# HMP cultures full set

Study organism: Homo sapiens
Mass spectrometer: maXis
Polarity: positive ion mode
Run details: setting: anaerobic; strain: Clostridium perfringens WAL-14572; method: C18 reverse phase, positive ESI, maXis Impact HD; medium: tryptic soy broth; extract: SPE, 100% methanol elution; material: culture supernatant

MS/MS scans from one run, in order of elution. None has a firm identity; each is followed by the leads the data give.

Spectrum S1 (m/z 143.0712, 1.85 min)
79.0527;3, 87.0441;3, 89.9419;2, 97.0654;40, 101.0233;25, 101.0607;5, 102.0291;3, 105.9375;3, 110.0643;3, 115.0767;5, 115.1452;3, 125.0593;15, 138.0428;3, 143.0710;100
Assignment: Ion C7H11O3+, likely [M+H]+ of C7H10O3; structure open. This scan alone may not settle the call.
Peaks: 143.0710 precursor; 125.0593 C7H9O2+ (H2O lost); 115.0767 C6H11O2+ (CO lost); 101.0607 C5H9O2+ (C2H2O lost); 101.0233 C4H5O3+ (C3H6 lost); 97.0654 C6H9O+ (CH2O2 lost); 87.0441 C4H7O2+ (C3H4O lost)
Candidates for C7H10O3 [M+H]+, with the chance of each: 2-Ethyl-4-Hydroxy-5-Methylfuran-3(2h)-One, CCC1OC(C)=C(O)C1=O, p=0.07; 3-acetyl-3-methyldihydrofuran-2(3H)-one, CC(=O)C1(C)CCOC1=O, p=0.04; none of these, p=0.89

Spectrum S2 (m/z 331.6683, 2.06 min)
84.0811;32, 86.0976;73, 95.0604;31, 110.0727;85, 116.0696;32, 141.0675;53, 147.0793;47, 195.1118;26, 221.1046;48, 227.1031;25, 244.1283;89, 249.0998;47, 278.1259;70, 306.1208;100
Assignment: By mass alone: 95.0604 C5H7N2+, 86.0976 C5H12N+, 84.0811 C5H10N+.

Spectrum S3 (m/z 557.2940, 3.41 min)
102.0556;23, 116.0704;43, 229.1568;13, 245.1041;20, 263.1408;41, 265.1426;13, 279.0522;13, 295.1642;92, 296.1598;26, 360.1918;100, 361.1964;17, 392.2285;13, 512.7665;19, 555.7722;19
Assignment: By mass alone: 116.0704 C5H10NO2+, 102.0556 C4H8NO2+.

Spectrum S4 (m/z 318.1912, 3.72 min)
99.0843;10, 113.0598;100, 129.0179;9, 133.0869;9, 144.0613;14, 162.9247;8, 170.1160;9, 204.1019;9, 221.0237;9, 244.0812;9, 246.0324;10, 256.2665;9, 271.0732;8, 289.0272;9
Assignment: Best ion formula, uncertain: C15H28NO6+. This scan alone may not settle the call.
Peaks: 204.1019 C12H14NO2+ (C3H14O4 lost); 133.0869 C6H13O3+ (C9H15NO3 lost); 129.0179 C5H5O4+ (C10H23NO2 lost); 113.0598 C6H9O2+

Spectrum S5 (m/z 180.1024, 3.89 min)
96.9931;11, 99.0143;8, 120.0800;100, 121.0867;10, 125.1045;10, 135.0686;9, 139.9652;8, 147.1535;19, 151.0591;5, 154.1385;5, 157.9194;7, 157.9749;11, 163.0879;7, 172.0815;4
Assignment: Composition C10H14NO2+; not identified further.
